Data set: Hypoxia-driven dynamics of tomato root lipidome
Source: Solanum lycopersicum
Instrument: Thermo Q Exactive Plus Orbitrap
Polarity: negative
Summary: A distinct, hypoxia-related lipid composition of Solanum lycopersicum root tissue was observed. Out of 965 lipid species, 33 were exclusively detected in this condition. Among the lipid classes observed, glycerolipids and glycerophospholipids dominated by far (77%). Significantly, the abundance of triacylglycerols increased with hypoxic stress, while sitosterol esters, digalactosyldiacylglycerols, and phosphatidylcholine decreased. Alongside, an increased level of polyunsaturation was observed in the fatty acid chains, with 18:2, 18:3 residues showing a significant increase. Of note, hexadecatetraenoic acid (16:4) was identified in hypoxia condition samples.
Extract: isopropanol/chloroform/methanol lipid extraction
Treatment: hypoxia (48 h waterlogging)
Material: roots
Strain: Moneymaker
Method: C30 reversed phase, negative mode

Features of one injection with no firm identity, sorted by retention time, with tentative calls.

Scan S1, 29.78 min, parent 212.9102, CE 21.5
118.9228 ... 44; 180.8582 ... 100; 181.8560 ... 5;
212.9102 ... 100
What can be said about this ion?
Likely inorganic or metal-containing ion.

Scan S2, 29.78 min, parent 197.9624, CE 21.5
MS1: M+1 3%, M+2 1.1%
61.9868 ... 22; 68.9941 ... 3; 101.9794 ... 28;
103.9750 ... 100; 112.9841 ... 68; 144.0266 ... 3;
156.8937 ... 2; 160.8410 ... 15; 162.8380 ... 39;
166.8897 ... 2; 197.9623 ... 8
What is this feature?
Likely inorganic or metal-containing ion.

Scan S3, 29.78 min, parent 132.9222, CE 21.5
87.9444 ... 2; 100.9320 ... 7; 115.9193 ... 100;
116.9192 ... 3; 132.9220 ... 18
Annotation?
Likely inorganic or metal-containing ion. This scan alone may not settle the call.

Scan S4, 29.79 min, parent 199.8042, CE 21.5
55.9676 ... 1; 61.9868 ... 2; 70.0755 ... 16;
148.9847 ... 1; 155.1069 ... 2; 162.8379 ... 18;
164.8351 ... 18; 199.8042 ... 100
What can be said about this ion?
Likely inorganic or metal-containing ion.

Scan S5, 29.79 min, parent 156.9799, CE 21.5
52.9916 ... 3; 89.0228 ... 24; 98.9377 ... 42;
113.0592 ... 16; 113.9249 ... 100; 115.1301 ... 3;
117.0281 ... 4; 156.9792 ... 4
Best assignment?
Likely inorganic or metal-containing ion. The spectrum may be mixed.

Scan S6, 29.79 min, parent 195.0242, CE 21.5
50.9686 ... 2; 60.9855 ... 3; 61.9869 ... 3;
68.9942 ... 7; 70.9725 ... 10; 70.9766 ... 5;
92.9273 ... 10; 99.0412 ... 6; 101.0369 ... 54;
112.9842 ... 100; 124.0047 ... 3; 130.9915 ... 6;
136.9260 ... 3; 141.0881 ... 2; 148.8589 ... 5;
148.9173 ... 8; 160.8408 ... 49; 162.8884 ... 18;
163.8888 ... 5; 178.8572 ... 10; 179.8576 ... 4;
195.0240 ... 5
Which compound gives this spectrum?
Likely inorganic or metal-containing ion. The spectrum may be mixed.

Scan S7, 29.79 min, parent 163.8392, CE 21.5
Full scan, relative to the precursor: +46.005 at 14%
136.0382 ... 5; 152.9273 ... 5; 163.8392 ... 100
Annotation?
Likely inorganic or metal-containing ion. This scan alone may not settle the call.

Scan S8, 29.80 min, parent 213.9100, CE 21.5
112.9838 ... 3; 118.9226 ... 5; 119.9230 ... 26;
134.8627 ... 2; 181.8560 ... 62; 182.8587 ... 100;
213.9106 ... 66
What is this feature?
Likely inorganic or metal-containing ion. The spectrum may be mixed.

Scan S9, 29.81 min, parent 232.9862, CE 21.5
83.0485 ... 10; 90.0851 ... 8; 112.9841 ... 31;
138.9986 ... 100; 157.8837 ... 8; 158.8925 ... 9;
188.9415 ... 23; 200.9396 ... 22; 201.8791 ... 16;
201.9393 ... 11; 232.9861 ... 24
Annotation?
Likely inorganic or metal-containing ion. This scan alone may not settle the call. The spectrum may be mixed.

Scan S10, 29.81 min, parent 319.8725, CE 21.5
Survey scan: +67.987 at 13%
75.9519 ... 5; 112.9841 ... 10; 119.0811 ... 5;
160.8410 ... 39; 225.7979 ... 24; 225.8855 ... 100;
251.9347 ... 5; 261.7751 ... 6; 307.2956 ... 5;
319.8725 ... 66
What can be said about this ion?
Likely inorganic or metal-containing ion.

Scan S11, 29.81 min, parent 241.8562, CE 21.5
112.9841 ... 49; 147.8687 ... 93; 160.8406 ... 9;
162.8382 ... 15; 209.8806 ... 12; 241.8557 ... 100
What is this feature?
Likely inorganic or metal-containing ion. This scan alone may not settle the call.

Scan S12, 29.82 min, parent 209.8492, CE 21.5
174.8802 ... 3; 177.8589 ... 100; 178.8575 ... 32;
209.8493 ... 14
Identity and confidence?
Likely inorganic or metal-containing ion.

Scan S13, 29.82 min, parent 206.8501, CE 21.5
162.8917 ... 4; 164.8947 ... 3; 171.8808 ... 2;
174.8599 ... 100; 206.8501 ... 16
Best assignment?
Likely inorganic or metal-containing ion.

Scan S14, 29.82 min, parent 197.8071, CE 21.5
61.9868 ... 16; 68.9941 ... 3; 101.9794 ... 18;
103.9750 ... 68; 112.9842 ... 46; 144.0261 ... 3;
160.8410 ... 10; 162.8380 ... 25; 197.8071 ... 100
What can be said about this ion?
Likely inorganic or metal-containing ion. The spectrum may be mixed.

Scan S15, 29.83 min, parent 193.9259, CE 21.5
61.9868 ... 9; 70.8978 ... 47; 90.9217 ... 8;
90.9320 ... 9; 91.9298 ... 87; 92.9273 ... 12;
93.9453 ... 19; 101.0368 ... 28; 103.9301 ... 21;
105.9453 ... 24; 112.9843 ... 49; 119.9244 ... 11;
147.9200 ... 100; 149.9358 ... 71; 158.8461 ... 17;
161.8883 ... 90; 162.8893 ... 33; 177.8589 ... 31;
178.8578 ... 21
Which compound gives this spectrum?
Likely inorganic or metal-containing ion. The spectrum may be mixed.

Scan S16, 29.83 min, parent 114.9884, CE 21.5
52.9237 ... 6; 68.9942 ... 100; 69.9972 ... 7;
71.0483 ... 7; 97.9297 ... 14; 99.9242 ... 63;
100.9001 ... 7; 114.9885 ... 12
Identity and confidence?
Likely inorganic or metal-containing ion. This scan alone may not settle the call. The spectrum may be mixed.

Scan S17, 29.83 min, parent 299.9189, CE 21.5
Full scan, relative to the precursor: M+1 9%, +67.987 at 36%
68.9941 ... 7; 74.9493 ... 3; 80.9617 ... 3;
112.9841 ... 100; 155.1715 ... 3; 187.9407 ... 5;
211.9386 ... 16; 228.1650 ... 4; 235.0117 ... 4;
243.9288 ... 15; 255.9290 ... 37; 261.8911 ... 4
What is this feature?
Likely inorganic or metal-containing ion.

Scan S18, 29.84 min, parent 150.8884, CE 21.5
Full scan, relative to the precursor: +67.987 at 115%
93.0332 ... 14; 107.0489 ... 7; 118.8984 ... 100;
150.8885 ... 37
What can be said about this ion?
Likely inorganic or metal-containing ion. This scan alone may not settle the call.

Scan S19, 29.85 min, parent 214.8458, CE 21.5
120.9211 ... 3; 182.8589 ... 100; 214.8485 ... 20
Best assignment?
Likely inorganic or metal-containing ion. This scan alone may not settle the call. The spectrum may be mixed.
